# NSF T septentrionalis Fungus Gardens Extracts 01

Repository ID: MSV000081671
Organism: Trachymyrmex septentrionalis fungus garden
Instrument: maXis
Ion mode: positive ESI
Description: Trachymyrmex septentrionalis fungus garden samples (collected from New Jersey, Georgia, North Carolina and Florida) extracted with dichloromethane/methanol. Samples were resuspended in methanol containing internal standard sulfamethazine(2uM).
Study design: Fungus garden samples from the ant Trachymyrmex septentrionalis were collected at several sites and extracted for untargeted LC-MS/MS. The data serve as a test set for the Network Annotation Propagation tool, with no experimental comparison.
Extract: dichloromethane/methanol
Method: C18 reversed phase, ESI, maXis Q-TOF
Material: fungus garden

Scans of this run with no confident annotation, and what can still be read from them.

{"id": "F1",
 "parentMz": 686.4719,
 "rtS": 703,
 "ions": [[186.9472,0.20],[280.2533,0.19],[282.2787,0.16,"C18H36NO+"],[299.2718,0.13],[438.2885,0.14],[496.3288,0.14],[523.4735,1.00,"C33H63O4+"],[545.4528,0.58,"C33H62NaO4+"],[546.4560,0.29],[616.5055,0.16],[622.4328,0.29],[643.4244,0.20],[644.4297,0.32],[666.6404,0.20]]}
A weak lead: PE 30:0, C35H70NO8P, [M+Na]+. Confidence 0.64.

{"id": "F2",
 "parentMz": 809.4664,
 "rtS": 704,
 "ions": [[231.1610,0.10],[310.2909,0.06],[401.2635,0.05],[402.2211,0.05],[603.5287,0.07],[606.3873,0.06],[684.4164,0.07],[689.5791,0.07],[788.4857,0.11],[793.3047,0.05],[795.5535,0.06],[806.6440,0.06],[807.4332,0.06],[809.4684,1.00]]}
Ion formula probably C41H70NaO14+. A better scan would help confirm this.

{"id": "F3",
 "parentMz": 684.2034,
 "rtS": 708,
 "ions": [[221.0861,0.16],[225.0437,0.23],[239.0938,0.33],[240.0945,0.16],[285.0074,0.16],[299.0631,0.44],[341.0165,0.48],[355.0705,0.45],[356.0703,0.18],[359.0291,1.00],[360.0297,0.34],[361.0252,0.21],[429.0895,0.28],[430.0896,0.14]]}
Reads as siloxane background ion. Confidence 0.95.

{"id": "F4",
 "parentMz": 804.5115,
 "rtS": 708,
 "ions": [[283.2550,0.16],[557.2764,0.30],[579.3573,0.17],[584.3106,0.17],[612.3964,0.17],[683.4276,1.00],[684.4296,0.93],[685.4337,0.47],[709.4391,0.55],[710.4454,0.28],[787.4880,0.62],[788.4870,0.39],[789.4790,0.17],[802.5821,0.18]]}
Ion formula probably C41H74NO14+. This ion alone may not settle the call.

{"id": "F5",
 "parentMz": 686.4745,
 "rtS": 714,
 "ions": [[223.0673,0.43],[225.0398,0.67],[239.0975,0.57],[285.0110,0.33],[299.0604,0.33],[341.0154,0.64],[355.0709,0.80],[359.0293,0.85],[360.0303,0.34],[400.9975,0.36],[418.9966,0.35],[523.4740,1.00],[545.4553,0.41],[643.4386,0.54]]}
Ion formula probably C35H70NNaO8P+. A better scan would help confirm this.

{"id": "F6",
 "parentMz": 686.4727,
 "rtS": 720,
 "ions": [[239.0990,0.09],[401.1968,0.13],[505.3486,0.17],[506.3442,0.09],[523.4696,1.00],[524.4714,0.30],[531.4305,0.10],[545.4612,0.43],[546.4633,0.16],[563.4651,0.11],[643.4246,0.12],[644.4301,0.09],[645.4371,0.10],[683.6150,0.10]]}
A weak lead: PE 30:0, C35H70NO8P, [M+Na]+.

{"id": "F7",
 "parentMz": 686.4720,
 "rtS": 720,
 "ions": [[189.1634,0.11,"C14H21+"],[233.2296,0.09],[389.2598,0.12],[401.2067,0.10,"C18H35NaO6P+"],[505.3398,0.11],[523.4720,1.00,"C33H63O4+"],[524.4842,0.31],[545.4518,0.38,"C33H62NaO4+"],[546.4510,0.09],[546.4854,0.14,"C33H65NNaO3+"],[618.5461,0.11],[619.5486,0.09],[643.4282,0.30,"C33H65NaO8P+ (loss of C2H5N)"],[644.4404,0.12]]}
C35H70NNaO8P+; most likely C35H70NO8P as [M+Na]+. No structure assigned. Likely class: Glycerophospholipids. Confidence 0.74.

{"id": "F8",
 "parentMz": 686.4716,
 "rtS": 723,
 "ions": [[401.1999,0.13],[419.2153,0.05,"C18H37NaO7P+"],[505.3400,0.05],[523.4720,1.00,"C33H63O4+"],[524.4734,0.30],[525.4786,0.07],[545.4531,0.67,"C33H62NaO4+"],[546.4595,0.16],[547.4598,0.05],[585.5125,0.03],[643.4279,0.27,"C33H65NaO8P+ (loss of C2H5N)"],[644.4321,0.12]]}
C35H70NNaO8P+; most likely C35H70NO8P as [M+Na]+. No structure assigned. Likely class: Glycerophospholipids. Confidence 0.86.

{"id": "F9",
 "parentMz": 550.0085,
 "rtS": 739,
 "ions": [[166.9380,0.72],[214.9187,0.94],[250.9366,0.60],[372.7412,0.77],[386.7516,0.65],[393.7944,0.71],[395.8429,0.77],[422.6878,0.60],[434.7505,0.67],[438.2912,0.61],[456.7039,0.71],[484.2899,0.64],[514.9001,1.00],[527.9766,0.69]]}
Reads as inorganic or metal-containing ion. Confidence 0.65.

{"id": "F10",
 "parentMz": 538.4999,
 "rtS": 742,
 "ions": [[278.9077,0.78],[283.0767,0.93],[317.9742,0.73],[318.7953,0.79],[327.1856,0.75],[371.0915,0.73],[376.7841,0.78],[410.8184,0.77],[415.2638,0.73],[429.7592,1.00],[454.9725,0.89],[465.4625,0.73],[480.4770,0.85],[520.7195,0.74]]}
Reads as inorganic or metal-containing ion. Confidence 0.65.
